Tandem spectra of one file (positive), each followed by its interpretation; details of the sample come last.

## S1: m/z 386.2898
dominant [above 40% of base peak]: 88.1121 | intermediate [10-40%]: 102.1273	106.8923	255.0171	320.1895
Best ion formula, uncertain: C21H40NO5+. The spectrum may be mixed. RT = 1780 s Energy setting: 30.
Chance of each structure for C21H36O5 [M+NH4]+: 26% Carboprost, CCCCCC(C)(O)C=CC1C(O)CC(O)C1CC=CCCCC(=O)O; 74% other

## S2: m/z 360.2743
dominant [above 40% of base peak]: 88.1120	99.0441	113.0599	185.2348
Best ion formula, uncertain: C19H38NO5+. The spectrum may be mixed. RT = 1774 s Energy setting: 30.

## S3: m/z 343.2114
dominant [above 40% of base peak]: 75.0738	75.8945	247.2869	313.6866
Best ion formula, uncertain: C18H31O6+. This ion alone may not settle the call. Much of the strong signal is not assigned to this ion. The spectrum may be mixed. RT = 1704 s Energy setting: 30.

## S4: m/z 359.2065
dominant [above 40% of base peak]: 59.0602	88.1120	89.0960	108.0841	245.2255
Best ion formula, uncertain: C18H31O7+. This ion alone may not settle the call. Much of the strong signal is not assigned to this ion. The spectrum may be mixed. RT = 1715 s Energy setting: 30.

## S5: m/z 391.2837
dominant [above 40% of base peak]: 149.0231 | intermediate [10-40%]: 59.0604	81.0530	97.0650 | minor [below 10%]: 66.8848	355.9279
Best ion formula, uncertain: C24H39O4+. The spectrum may be mixed. RT = 1781 s Energy setting: 30.

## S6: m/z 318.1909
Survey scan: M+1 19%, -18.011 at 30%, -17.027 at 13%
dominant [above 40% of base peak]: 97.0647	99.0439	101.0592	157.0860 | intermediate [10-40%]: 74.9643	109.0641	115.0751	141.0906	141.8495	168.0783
Main product ions: 99.0439 C5H7O2+, 97.0647 C6H9O+. Ion C15H28NO6+, likely [M+NH4]+ of C15H24O6; structure open. RT = 1692 s Energy setting: 30.

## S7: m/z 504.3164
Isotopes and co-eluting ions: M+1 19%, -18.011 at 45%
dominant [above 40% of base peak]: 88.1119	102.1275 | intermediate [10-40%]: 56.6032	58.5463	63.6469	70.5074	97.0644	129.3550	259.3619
Peaks explained: 102.1275 C6H16N+, 88.1119 C5H14N+. Best ion formula, uncertain: C25H46NO9+. Much of the strong signal is not assigned to this ion. RT = 1687 s Energy setting: 30.

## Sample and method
Source: Caenorhabditis elegans
MS platform: Thermo Orbitrap ID-X Tribrid
Study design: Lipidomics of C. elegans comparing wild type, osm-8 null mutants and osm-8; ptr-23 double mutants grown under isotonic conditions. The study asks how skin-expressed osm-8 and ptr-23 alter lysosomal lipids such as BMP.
Sample: material: whole worms (day 1 adults); medium: NGM plates with OP50, 51 mM NaCl; time: day 1 adult; genotype: wild type; method: positive mode lipidomics, C18
Project: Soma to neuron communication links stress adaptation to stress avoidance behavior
